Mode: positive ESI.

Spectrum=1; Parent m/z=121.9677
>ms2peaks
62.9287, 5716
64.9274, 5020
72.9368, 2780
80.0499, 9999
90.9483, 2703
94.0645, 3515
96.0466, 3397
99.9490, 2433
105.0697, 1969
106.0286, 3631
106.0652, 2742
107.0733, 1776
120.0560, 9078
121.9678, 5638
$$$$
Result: Unassigned. It comes off at 2552 s.

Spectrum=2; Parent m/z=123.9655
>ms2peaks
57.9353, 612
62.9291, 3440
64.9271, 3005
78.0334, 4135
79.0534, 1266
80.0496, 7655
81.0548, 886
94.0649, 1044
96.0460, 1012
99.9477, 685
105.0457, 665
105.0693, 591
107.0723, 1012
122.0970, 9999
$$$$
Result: No confident match or formula. It comes off at 2557 s.

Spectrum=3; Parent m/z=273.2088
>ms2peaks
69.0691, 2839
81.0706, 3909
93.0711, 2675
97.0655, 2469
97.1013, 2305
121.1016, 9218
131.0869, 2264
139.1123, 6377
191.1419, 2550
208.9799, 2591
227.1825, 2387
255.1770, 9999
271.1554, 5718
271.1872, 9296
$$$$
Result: Fragments with one fitting formula: 97.1013 C7H13+, 81.0706 C6H9+, 69.0691 C5H9+. It comes off at 2566 s.

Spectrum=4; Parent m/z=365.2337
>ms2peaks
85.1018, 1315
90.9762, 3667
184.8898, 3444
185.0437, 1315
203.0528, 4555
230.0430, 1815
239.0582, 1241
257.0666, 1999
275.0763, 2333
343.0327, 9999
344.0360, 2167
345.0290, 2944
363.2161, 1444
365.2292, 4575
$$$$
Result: Fragments with one fitting formula: 85.1018 C6H13+. It comes off at 2577 s.

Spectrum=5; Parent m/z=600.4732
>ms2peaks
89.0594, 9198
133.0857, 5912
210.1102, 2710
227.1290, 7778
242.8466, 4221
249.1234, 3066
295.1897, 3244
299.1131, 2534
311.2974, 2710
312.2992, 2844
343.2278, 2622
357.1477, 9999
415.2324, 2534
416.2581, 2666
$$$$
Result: Fragments with one fitting formula: 89.0594 C4H9O2+. Often a marker: 89.0594 (polyethylene glycol unit); isomers are possible. It comes off at 2568 s.

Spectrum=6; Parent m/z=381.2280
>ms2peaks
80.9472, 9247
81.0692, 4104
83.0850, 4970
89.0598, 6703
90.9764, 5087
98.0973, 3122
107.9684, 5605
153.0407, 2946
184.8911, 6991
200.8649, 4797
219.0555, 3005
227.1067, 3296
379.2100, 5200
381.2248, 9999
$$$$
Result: Fragments with one fitting formula: 98.0973 C6H12N+, 89.0598 C4H9O2+, 83.0850 C6H11+. Often a marker: 89.0598 (polyethylene glycol unit); isomers are possible. It comes off at 2570 s.

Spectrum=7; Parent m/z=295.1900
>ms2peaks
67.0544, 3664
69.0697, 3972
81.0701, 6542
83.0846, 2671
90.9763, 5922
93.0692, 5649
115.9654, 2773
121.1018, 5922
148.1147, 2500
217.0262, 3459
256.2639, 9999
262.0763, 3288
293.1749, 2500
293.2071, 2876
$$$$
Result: The ion is C17H27O4+. Some main peaks are unassigned, so the spectrum may be mixed. It comes off at 2560 s.

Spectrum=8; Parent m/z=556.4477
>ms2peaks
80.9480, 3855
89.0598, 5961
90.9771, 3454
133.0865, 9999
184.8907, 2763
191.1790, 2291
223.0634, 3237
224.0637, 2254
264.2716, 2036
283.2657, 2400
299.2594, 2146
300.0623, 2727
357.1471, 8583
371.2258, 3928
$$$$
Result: Fragments with one fitting formula: 133.0865 C6H13O3+, 89.0598 C4H9O2+. Often a marker: 133.0865 (polyethylene glycol unit), 89.0598 (polyethylene glycol unit); isomers are possible. It comes off at 2582 s.

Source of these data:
Instrument: maXis
Run type: blank
Study: Dataset Creation from GNPS Molcular Networking - Pseudomonas, streptomycetes, and Nocardia spp.
